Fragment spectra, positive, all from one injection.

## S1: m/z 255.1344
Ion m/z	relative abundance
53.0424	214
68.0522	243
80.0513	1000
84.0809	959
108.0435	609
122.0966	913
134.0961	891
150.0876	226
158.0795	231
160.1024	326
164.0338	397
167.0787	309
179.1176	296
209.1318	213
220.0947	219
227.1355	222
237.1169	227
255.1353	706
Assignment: Low-mass fragments fit 122.0966 C8H12N+, 84.0809 C5H10N+. tR 3.2 min.

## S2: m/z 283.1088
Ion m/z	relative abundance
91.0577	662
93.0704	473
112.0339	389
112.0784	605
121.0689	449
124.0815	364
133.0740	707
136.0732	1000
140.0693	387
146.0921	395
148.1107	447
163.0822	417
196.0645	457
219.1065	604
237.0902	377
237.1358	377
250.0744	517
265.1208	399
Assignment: Low-mass fragments fit 93.0704 C7H9+. tR 3.2 min.

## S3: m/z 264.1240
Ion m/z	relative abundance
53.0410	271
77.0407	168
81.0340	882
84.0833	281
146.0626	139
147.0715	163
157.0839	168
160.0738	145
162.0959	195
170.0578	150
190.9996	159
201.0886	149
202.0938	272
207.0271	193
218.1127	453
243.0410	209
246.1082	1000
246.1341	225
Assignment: Unassigned. tR 3.2 min.

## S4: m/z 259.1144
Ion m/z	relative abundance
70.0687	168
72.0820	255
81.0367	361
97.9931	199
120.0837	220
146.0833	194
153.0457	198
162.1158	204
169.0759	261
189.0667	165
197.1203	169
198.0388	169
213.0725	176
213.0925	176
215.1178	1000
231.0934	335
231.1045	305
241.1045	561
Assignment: Losses from the precursor: H2O to 241.1045, C2H6O to 213.0725. Low-mass fragments fit 72.0820 C4H10N+. tR 3.3 min.

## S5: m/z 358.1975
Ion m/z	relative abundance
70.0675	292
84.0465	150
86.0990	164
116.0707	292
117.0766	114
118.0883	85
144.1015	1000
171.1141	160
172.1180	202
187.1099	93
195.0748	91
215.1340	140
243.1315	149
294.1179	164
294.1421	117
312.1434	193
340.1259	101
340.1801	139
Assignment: Best ion formula, uncertain: C16H28N3O6+. tR 3.3 min.

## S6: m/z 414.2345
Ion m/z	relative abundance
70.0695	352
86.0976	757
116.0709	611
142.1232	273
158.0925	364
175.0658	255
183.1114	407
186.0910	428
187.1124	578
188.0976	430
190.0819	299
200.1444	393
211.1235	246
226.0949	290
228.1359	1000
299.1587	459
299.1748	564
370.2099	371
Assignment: Best ion formula, uncertain: C18H32N5O6+. (p = 0.57). tR 3.3 min.
Annotated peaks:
370.2099: C16H28N5O5+ (loss of C2H4O)
211.1235: C14H15N2+
200.1444: C14H18N+
190.0819: C6H12N3O4+
187.1124: C13H15O+
186.0910: C12H12NO+
158.0925: C6H12N3O2+
142.1232: C8H16NO+
116.0709: C5H10NO2+
86.0976: C5H12N+

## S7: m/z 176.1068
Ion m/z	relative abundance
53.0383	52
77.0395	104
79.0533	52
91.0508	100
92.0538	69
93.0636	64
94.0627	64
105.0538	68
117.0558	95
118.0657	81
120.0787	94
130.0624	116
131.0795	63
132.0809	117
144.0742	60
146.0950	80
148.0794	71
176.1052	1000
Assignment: Low-mass fragments fit 132.0809 C9H10N+, 118.0657 C8H8N+, 77.0395 C6H5+, 53.0383 C4H5+. tR 3.3 min.

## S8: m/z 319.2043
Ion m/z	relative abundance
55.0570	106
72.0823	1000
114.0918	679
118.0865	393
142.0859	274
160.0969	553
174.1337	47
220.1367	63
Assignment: Likely formula C14H27N3O5 ([M+H]+, ion C14H28N3O5+). The selected precursor is its M+1 isotope peak. (p = 0.90). tR 3.3 min.

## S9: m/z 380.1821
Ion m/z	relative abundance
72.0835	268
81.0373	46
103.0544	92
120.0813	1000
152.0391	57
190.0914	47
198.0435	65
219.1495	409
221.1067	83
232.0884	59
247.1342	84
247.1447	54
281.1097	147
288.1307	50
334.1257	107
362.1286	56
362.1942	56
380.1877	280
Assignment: Likely formula C18H25N3O6 ([M+H]+, ion C18H26N3O6+). (p = 0.74). tR 3.3 min.
Chance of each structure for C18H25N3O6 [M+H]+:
0.29 Val-Phe-Asp, CC(C)C(N)C(=O)NC(Cc1ccccc1)C(=O)NC(CC(=O)O)C(=O)O
0.16 Val-Asp-Phe, CC(C)C(N)C(=O)NC(CC(=O)O)C(=O)NC(Cc1ccccc1)C(=O)O
0.11 Phe-Val-Asp, CC(C)C(NC(=O)C(N)Cc1ccccc1)C(=O)NC(CC(=O)O)C(=O)O
0.04 Phe-Asp-Val, CC(C)C(NC(=O)C(CC(=O)O)NC(=O)C(N)Cc1ccccc1)C(=O)O
0.40 something else
Annotated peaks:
247.1447: C14H19N2O2+
247.1342: C15H19O3+
221.1067: C15H13N2+
219.1495: C13H19N2O+
120.0813: C8H10N+
103.0544: C8H7+

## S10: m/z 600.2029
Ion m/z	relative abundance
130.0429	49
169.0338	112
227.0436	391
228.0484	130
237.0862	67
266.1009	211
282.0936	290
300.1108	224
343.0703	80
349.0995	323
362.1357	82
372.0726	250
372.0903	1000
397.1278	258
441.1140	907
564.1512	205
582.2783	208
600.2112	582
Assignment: Losses from the precursor: C8H13NO5 to 397.1278. Tentative formulas, best first: C28H35NNaO12+, score 0.18. tR 3.3 min.

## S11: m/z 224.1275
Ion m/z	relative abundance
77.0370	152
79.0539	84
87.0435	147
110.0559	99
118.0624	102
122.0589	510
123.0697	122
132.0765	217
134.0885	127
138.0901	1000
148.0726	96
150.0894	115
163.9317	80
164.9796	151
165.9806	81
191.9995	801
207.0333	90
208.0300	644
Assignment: Best ion formula, uncertain: C12H18NO3+. The call may need more than this one scan. Some main peaks are unassigned, so the spectrum may be mixed. tR 3.4 min.

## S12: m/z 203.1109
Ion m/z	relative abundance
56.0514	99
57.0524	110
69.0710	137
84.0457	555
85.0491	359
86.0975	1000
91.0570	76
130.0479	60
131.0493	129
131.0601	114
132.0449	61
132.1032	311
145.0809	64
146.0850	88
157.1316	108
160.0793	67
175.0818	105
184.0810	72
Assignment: Best ion formula, uncertain: C9H16NO4+. The selected precursor is its M+1 isotope peak. (p = 0.88). tR 3.4 min.

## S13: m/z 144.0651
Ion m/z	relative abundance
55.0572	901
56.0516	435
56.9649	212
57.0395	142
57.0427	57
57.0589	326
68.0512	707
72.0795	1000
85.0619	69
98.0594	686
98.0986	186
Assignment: Composition C6H10NO3+; not identified further. Some main peaks are unassigned, so the spectrum may be mixed. tR 3.4 min.

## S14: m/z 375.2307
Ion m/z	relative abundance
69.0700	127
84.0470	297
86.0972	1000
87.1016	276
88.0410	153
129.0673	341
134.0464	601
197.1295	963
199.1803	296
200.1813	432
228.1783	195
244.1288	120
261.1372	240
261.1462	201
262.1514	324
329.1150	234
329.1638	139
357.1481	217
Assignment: Likely formula C17H31N3O6 ([M+H]+, ion C17H32N3O6+). The selected precursor is its M+1 isotope peak. (p = 0.89). tR 3.4 min.

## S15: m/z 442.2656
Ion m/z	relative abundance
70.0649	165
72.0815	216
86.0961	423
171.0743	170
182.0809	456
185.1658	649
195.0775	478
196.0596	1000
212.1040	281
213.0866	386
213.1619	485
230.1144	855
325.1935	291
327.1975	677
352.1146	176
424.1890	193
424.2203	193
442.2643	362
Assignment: Best ion formula, uncertain: C20H36N5O6+. (p = 0.59). tR 3.4 min.
Annotated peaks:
442.2643: precursor
230.1144: C9H16N3O4+
213.0866: C9H13N2O4+
212.1040: C9H14N3O3+
196.0596: C9H10NO4+
195.0775: C9H11N2O3+
185.1658: C10H21N2O+
182.0809: C9H12NO3+
86.0961: C5H12N+
72.0815: C4H10N+
70.0649: C4H8N+

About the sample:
Source given for the study: vinegar
MS platform: Agilent 5977B,  TripleTOF5600
Material: commercial vinegar
Dataset: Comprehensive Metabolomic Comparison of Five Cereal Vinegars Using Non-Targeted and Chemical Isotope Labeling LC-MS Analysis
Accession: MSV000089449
